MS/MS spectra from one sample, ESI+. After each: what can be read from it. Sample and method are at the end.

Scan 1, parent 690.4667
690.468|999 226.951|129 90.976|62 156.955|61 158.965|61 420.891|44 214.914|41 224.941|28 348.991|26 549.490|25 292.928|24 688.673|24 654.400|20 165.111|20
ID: Unknown. It comes off at 21.9 min.

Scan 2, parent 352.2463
81.018|999(CH5O4+) 194.116|536(C9H17NNaO2+ (C9H18O2 lost)) 94.026|391(C3H5NNaO+) 165.112|306(C7H17O4+ (C11H18NNa lost)) 90.977|247 108.042|168(C4H7NNaO+) 195.118|165 80.946|117 122.059|92(C7H8NO+) 150.090|88(C9H12NO+) 166.114|73 136.074|59(C6H11NNaO+) 109.048|57 216.924|55
ID: Ion C18H35NNaO4+, likely [M+Na]+ of C18H35NO4; structure open. Confidence 0.73. It comes off at 22.0 min.
Candidates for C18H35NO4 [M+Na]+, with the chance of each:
- CCCCCCCCC1OOC(CCCCCCCC(N)=O)O1 (in silico), p=0.19
- not listed, p=0.81

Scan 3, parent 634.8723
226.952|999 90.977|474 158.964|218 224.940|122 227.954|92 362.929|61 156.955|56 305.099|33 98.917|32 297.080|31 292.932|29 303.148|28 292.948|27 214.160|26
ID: Reads as inorganic or metal-containing ion. Confidence 0.80. It comes off at 22.0 min.

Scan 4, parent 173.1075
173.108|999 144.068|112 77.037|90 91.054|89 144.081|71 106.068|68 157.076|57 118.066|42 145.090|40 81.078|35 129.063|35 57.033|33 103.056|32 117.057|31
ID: Ion formula C11H13N2+; adduct and structure open. It comes off at 22.0 min.

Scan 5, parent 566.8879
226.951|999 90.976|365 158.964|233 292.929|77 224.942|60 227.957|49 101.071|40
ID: Reads as inorganic or metal-containing ion. Confidence 0.80. It comes off at 22.0 min.

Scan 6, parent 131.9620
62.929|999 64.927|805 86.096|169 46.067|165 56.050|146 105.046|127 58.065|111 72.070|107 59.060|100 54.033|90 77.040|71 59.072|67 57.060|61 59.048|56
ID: Reads as inorganic or metal-containing ion. Confidence 0.80. It comes off at 22.1 min.

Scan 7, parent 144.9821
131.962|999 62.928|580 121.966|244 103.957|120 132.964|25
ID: Reads as inorganic or metal-containing ion. Confidence 0.80. It comes off at 22.1 min.

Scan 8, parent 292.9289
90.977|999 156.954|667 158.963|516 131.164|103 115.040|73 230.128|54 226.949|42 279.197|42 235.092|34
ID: Reads as inorganic or metal-containing ion. Confidence 0.80. It comes off at 22.1 min.

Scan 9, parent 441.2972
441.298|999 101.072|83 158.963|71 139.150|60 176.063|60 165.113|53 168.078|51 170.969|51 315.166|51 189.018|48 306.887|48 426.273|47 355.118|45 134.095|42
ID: Tentative composition C26H42NaO4+. This scan alone may not settle the call. It comes off at 22.1 min.

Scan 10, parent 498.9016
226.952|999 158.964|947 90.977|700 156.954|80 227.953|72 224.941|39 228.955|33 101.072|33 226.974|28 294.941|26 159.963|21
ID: Probably not a sample metabolite as such: salt cluster ion, C7H3O10F6Na6+. Confidence 0.96. It comes off at 22.2 min.

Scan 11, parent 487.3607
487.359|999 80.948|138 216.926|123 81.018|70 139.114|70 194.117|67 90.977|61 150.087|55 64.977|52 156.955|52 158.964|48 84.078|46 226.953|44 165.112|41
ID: Fragments with one fitting formula: 165.112 C7H17O4+. It comes off at 22.2 min.

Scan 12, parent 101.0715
59.060|999(C2H7N2+ (C2H2O lost)) 74.096|121 101.071|59(precursor) 58.065|50(C3H8N+ (HNCO lost))
ID: Ion C4H9N2O+, likely [M+H]+ of C4H8N2O; structure open. Class: Carboxylic acids and derivatives. Confidence 0.81. It comes off at 22.2 min.
Candidates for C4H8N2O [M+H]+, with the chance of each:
- N-(1-aminoethylidene)acetamide, CC(=O)N=C(C)N, p=0.20
- N-(methyliminomethyl)acetamide, CN=CNC(C)=O, p=0.05
- not listed, p=0.75

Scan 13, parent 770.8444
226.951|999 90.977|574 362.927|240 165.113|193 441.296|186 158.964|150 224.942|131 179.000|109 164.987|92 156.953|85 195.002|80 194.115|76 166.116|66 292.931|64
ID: Probably not a sample metabolite as such: salt cluster ion, C8H15O23P2Na10+. This scan alone may not settle the call. Confidence 0.72. It comes off at 22.2 min.

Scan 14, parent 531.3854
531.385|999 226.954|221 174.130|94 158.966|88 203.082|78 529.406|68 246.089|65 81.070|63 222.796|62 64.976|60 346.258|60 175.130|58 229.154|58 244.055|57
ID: Fragments with one fitting formula: 81.070 C6H9+. It comes off at 22.2 min.

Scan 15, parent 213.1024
213.103|999(precursor) 169.076|481(C11H9N2+ (C2H4O lost)) 170.083|361(C11H10N2+•) 198.077|160 144.067|115 144.079|110 67.995|48 199.099|47 93.056|42 142.064|42(C10H8N+ (C3H5NO lost)) 65.037|40 153.045|39 118.064|35 155.072|32
ID: [M+H]+ of C13H12N2O; a weak lead is Harmine, COc1ccc2c(c1)[nH]c1c(C)nccc12 or something close to it. This scan alone may not settle the call. Confidence 0.59. It comes off at 22.3 min.
Candidates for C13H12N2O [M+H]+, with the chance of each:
- Harmine, COc1ccc2c(c1)[nH]c1c(C)nccc12, p=0.39
- 6-Methoxyharman, COc1ccc2[nH]c3c(C)nccc3c2c1, p=0.08
- not listed, p=0.53

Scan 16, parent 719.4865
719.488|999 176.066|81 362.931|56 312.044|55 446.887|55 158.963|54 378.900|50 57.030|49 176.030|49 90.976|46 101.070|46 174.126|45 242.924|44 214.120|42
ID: Tentative composition C38H72O10P+. This scan alone may not settle the call. It comes off at 22.3 min.

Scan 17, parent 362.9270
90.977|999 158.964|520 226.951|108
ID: Probably not a sample metabolite as such: salt cluster ion, C5H5O10Na6+. Confidence 0.94. It comes off at 22.4 min.

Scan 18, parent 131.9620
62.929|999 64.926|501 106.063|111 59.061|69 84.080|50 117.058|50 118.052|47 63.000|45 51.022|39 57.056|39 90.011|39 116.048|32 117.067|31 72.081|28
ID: Reads as inorganic or metal-containing ion. Confidence 0.80. It comes off at 22.4 min.

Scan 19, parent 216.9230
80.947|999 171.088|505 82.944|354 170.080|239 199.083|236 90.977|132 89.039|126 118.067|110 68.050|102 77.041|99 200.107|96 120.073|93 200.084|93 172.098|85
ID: Unassigned. It comes off at 22.4 min.

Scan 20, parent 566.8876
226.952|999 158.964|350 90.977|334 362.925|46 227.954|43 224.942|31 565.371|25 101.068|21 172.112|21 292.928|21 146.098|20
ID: Reads as inorganic or metal-containing ion. Confidence 0.80. It comes off at 22.5 min.

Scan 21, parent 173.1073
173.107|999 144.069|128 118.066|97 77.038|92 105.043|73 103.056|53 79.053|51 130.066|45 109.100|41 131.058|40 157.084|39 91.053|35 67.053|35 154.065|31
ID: Ion formula C11H13N2+; adduct and structure open. This scan alone may not settle the call. It comes off at 22.5 min.

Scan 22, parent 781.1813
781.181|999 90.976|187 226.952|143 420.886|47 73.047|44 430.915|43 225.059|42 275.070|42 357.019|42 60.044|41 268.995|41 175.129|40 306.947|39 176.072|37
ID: Fragments with one fitting formula: 60.044 C2H6NO+. It comes off at 22.5 min.

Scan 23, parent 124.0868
124.086|999(precursor) 84.043|115 107.061|108(C6H7N2+ (NH3 lost)) 83.061|99(C4H7N2+ (C2H3N lost)) 64.926|72
ID: Ion formula C6H10N3+; adduct and structure open. Class: Diazines. This scan alone may not settle the call. Confidence 0.98. It comes off at 22.5 min.

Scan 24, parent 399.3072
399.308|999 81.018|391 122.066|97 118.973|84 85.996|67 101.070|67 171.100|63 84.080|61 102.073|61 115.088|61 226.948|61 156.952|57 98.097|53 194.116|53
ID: Fragments with one fitting formula: 98.097 C6H12N+. It comes off at 22.5 min.

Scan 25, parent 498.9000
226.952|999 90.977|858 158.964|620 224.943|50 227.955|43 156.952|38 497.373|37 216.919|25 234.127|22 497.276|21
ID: Probably not a sample metabolite as such: salt cluster ion, C7H3O10F6Na6+. Confidence 0.96. It comes off at 22.5 min.

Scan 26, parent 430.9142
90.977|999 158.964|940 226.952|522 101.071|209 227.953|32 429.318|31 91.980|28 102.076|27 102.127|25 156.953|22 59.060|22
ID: Probably not a sample metabolite as such: salt cluster ion, C6H6O12Na7+. Confidence 0.84. It comes off at 22.6 min.

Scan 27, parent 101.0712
59.060|999(C2H7N2+ (C2H2O lost)) 74.096|114 72.081|92 58.064|48 61.047|27 60.061|23
ID: Ion C4H9N2O+, likely [M+H]+ of C4H8N2O; structure open. Class: Carboxylic acids and derivatives. This scan alone may not settle the call. Confidence 0.86. It comes off at 22.6 min.
Candidates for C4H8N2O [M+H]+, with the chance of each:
- CC(=O)N(C)C=N (in silico), p=0.18
- not listed, p=0.82

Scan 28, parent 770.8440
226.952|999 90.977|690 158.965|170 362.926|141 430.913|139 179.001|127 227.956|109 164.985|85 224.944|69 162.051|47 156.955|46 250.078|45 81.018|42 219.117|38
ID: Probably not a sample metabolite as such: salt cluster ion, C8H15O23P2Na10+. Confidence 0.74. It comes off at 22.6 min.

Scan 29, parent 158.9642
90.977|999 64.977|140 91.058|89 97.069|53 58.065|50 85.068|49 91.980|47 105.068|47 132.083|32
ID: Reads as inorganic or metal-containing ion. This scan alone may not settle the call. Confidence 0.78. It comes off at 22.8 min.

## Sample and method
Organism or sample type: Pseudomonas aeruginosa
Instrument: timsTOF Pro
Preparation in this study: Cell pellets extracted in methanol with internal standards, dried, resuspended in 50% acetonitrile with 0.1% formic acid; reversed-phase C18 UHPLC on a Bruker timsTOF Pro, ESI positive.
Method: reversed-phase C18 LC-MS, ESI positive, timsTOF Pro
Extract: methanol
Strain: isolate CH2682
Time: grown to OD600 about 2
Medium: LB medium
Material: bacterial cell pellet
Study: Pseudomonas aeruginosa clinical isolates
